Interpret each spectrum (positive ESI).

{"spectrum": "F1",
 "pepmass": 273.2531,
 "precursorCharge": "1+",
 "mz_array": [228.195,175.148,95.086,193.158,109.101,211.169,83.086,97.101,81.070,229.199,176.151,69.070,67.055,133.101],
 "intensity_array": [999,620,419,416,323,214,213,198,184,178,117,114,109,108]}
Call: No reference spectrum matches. Tentative formulas, best first: C15H33N2O2+ (61% of fragment height). Mass differences fit C2H7N to 228.195. Small ions: 97.101 C7H13+, 83.086 C6H11+, 69.070 C5H9+, 67.055 C5H7+. RT 4.0 min.

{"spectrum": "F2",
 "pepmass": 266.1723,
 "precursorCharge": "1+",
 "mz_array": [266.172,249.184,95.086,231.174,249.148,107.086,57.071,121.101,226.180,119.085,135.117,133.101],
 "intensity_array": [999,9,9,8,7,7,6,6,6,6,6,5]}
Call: The ion is C13H25NNaO3+. This ion alone may not settle the call. (p = 0.92). RT 3.8 min.
Annotated peaks: 57.071 C4H9+ | 95.086 C7H11+ | 107.086 C8H11+ | 119.085 C9H11+ | 121.101 C9H13+ | 133.101 C10H13+ | 135.117 C10H15+ | 226.180 C13H24NO2+ | 266.172 precursor

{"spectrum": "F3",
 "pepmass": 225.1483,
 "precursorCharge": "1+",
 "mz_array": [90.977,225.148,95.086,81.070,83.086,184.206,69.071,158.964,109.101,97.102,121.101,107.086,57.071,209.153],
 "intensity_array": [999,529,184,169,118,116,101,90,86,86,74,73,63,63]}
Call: The ion is C13H21O3+. Some main peaks are unassigned, so the spectrum may be mixed. RT 3.9 min.

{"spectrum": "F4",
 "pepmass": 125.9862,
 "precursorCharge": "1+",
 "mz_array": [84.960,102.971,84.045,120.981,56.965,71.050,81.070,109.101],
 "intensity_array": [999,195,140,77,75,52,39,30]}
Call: Reads as calcium adduct ion (CaC3H4NO2+). (p = 0.65). RT 3.8 min.

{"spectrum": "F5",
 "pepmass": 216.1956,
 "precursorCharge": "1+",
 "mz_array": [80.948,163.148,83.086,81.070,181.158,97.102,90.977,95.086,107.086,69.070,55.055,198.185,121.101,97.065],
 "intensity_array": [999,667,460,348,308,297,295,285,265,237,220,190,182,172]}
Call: C12H26NO2+; most likely C12H22O2 as [M+NH4]+. No structure assigned. A better scan would help confirm this. (p = 0.87). RT 3.4 min.
Annotated peaks: 55.055 C4H7+ | 69.070 C5H9+ | 81.070 C6H9+ | 83.086 C6H11+ | 95.086 C7H11+ | 97.065 C6H9O+ | 97.102 C7H13+ | 107.086 C8H11+ | 121.101 C9H13+ | 163.148 C12H19+ | 181.158 C12H21O+ | 198.185 C12H24NO+

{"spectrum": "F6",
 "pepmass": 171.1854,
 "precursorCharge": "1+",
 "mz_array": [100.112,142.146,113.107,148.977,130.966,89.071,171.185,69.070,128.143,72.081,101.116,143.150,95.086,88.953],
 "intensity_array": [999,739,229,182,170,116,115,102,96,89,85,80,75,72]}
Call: C10H23N2+; most likely C10H22N2 as [M+H]+. No structure assigned. (p = 0.87). RT 3.3 min.
Ranked candidates for C10H22N2 [M+H]+: N,N,N',N'-tetraethylethene-1,2-diamine, CCN(C=CN(CC)CC)CC (17%) | none of these (83%)
Annotated peaks: 69.070 C5H9+ | 72.081 C4H10N+ | 100.112 C6H14N+ | 113.107 C6H13N2+ | 128.143 C8H18N+ | 171.185 precursor

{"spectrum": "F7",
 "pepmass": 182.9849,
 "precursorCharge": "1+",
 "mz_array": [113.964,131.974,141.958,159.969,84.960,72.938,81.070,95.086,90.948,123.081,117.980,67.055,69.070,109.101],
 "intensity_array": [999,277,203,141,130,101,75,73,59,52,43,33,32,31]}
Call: Reads as inorganic or metal-containing ion. (p = 0.80). RT 3.5 min.

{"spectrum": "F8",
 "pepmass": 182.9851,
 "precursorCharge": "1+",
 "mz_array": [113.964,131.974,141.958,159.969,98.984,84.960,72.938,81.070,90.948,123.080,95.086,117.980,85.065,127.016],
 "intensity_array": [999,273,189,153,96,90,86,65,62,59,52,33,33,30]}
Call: Reads as inorganic or metal-containing ion. (p = 0.80). RT 3.1 min.

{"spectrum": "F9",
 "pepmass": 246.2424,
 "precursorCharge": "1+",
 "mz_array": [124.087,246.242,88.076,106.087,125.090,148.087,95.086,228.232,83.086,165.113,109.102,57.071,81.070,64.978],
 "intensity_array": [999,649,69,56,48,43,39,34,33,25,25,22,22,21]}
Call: Best ion formula, uncertain: C14H32NO2+. RT 3.9 min.

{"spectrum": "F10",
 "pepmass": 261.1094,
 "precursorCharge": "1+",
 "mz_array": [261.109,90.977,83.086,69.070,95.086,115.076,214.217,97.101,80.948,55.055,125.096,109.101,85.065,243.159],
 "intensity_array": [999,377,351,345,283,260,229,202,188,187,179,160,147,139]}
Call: Best ion formula, uncertain: C13H18NaO4+. This ion alone may not settle the call. (p = 0.67). RT 3.9 min.
Annotated peaks: 55.055 C4H7+ | 69.070 C5H9+ | 83.086 C6H11+ | 85.065 C5H9O+ | 95.086 C7H11+ | 97.101 C7H13+ | 109.101 C8H13+ | 115.076 C6H11O2+ | 125.096 C8H13O+ | 261.109 precursor

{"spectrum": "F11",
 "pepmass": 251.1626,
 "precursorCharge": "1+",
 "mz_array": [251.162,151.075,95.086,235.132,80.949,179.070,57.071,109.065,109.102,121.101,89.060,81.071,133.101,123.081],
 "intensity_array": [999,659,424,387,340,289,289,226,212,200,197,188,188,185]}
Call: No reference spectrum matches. No formula scored well. Small ions: 133.101 C10H13+, 123.081 C8H11O+, 121.101 C9H13+, 109.102 C8H13+, 109.065 C7H9O+, 95.086 C7H11+, 89.060 C4H9O2+. RT 3.7 min.

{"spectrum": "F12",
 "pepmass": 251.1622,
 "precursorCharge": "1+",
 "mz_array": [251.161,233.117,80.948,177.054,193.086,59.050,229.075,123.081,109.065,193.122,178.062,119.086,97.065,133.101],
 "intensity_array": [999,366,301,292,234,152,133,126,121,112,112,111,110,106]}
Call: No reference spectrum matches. No formula scored well. Small ions: 133.101 C10H13+, 119.086 C9H11+, 97.065 C6H9O+. RT 3.1 min.

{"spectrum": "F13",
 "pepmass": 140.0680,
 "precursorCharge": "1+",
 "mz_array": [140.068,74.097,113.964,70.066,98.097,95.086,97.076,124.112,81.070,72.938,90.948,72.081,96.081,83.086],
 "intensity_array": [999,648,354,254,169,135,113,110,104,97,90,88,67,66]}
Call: Best ion formula, uncertain: C5H11NNaO2+. The call may need more than this one scan. RT 4.0 min.

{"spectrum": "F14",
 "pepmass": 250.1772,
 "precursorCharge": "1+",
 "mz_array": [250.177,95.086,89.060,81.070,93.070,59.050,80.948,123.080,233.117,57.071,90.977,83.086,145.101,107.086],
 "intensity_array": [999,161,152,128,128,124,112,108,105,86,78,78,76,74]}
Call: [M+Na]+ of C13H25NO2; a weak lead is 13-aminotridec-8-enoic acid, NCCCCC=CCCCCCCC(=O)O or something close to it. Likely class: Fatty Acyls. This ion alone may not settle the call. (p = 0.59). RT 3.8 min.
Annotated peaks: 57.071 C4H9+ | 59.050 C3H7O+ | 81.070 C6H9+ | 83.086 C6H11+ | 93.070 C7H9+ | 95.086 C7H11+ | 107.086 C8H11+ | 123.080 C8H11O+ | 145.101 C11H13+ | 250.177 precursor

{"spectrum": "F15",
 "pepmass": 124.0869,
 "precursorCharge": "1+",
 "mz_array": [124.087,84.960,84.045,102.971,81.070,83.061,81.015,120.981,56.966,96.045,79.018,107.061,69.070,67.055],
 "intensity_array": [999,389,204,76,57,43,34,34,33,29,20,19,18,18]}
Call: Best ion formula, uncertain: C6H10N3+. The call may need more than this one scan. RT 4.1 min.

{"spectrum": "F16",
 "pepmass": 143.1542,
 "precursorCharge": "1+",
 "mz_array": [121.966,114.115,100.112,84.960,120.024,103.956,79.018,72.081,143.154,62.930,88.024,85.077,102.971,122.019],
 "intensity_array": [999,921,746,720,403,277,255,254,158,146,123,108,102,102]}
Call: C8H19N2+; most likely C8H18N2 as [M+H]+. No structure assigned. Some main peaks are unassigned, so the spectrum may be mixed. RT 3.4 min.

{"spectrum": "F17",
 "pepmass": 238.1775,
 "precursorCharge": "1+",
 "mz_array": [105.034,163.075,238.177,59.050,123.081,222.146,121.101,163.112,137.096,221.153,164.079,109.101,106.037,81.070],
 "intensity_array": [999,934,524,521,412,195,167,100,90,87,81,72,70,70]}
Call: The ion is C12H25NNaO2+. This ion alone may not settle the call. RT 3.4 min.

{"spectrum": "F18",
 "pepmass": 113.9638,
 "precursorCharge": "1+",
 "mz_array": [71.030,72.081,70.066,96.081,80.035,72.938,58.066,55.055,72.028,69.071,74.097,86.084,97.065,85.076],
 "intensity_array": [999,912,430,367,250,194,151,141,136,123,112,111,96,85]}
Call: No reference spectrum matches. No formula scored well. RT 3.2 min.

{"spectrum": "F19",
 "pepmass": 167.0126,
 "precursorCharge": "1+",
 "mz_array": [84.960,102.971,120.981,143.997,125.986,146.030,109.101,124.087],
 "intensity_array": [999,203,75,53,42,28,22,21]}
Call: Reads as inorganic or metal-containing ion. (p = 0.80). RT 3.4 min.

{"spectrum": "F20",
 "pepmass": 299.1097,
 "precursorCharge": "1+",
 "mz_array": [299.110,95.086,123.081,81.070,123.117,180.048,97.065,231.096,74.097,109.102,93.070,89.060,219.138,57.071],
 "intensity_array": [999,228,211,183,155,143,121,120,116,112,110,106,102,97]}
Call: Likely Triethyl citrate, CCOC(=O)CC(O)(CC(=O)OCC)C(=O)OCC (C12H20O7, [M+Na]+). This ion alone may not settle the call. (p = 0.74). RT 3.5 min.
Annotated peaks: 57.071 C4H9+ | 81.070 C6H9+ | 89.060 C4H9O2+ from *CC(=O)OCC | 93.070 C7H9+ | 95.086 C7H11+ | 97.065 C6H9O+ | 109.102 C8H13+ | 123.081 C8H11O+ | 123.117 C9H15+ | 299.110 precursor

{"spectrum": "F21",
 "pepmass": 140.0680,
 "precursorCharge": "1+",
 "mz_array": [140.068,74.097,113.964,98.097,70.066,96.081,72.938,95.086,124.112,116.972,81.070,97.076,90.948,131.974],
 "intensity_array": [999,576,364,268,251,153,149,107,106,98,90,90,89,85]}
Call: Best ion formula, uncertain: C5H11NNaO2+. The call may need more than this one scan. RT 3.4 min.

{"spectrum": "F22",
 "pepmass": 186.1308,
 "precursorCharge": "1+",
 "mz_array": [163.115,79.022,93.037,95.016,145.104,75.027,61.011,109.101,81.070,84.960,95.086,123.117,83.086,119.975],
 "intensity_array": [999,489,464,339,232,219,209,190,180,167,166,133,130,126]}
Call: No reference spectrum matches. No formula scored well. Small ions: 123.117 C9H15+, 109.101 C8H13+, 95.086 C7H11+, 83.086 C6H11+, 81.070 C6H9+. RT 3.5 min.

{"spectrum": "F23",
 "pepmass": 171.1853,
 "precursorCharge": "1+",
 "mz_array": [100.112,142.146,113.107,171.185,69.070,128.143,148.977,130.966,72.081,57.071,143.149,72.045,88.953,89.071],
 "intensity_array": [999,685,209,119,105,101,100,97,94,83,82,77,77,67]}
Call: C10H23N2+; most likely C10H22N2 as [M+H]+. No structure assigned. (p = 0.87). RT 3.8 min.
Ranked candidates for C10H22N2 [M+H]+: N,N,N',N'-tetraethylethene-1,2-diamine, CCN(C=CN(CC)CC)CC (17%) | none of these (83%)
Annotated peaks: 57.071 C4H9+ | 69.070 C5H9+ | 72.081 C4H10N+ | 100.112 C6H14N+ | 113.107 C6H13N2+ | 128.143 C8H18N+ | 171.185 precursor

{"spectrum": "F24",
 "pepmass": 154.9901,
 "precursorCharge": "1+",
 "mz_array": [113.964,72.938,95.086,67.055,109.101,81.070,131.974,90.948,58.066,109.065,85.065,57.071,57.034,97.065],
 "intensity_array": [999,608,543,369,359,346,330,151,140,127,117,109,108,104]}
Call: Reads as iron adduct ion (FeC4H7N2O+). (p = 0.95). RT 3.1 min.

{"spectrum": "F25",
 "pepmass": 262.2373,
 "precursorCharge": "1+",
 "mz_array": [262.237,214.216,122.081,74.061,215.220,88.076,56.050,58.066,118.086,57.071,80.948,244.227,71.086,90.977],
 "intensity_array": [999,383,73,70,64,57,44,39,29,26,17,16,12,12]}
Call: [M+H]+ of C14H31NO3; a weak lead is N,N-bis(2-hydroxyethyl)decan-1-amine oxide, CCCCCCCCCC[N+]([O-])(CCO)CCO or something close to it. (p = 0.63). RT 3.8 min.
Ranked candidates for C14H31NO3 [M+H]+: N,N-bis(2-hydroxyethyl)decan-1-amine oxide, CCCCCCCCCC[N+]([O-])(CCO)CCO (63%) | none of these (37%)
Annotated peaks: 56.050 C3H6N+ | 57.071 C4H9+ | 58.066 C3H8N+ | 74.061 C3H8NO+ | 88.076 C4H10NO+ | 118.086 C5H12NO2+ | 122.081 C4H12NO3+ | 214.216 C13H28NO+ | 244.227 C14H30NO2+ | 262.237 precursor

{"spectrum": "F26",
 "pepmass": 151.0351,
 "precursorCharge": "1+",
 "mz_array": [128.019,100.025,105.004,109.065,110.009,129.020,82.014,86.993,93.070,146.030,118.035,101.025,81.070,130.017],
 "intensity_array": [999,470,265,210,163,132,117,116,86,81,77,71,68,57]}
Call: Reads as magnesium adduct ion (MgC5H7N2O2+). (p = 0.79). RT 3.2 min.

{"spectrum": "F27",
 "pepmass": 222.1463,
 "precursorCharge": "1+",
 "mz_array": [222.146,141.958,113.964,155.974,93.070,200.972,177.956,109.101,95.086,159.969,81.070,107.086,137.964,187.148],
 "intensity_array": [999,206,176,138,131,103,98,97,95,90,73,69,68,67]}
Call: The ion is C11H21NNaO2+. This ion alone may not settle the call. RT 3.3 min.

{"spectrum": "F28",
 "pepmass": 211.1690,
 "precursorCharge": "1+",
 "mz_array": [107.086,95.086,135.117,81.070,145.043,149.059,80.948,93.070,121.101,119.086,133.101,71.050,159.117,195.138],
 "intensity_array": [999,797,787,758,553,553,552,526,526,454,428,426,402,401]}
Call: C13H23O2+; most likely C13H22O2 as [M+H]+. No structure assigned. (p = 0.77). RT 3.1 min.
Annotated peaks: 71.050 C4H7O+ | 81.070 C6H9+ | 93.070 C7H9+ | 95.086 C7H11+ | 107.086 C8H11+ | 121.101 C9H13+ | 133.101 C10H13+ | 135.117 C10H15+ | 159.117 C12H15+ | 195.138 C12H19O2+

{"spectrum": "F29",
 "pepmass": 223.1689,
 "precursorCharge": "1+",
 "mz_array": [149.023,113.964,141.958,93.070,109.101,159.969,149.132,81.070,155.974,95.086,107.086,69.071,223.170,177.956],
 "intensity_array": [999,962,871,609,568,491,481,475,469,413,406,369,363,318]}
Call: The ion is C14H23O2+. (p = 0.93). RT 3.7 min.
Annotated peaks: 69.071 C5H9+ | 81.070 C6H9+ | 93.070 C7H9+ | 95.086 C7H11+ | 107.086 C8H11+ | 109.101 C8H13+ | 149.132 C11H17+ | 223.170 precursor

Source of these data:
Acquired on: Q Exactive
Run details: run type: blank
Study: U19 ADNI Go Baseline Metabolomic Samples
Tags: plasma
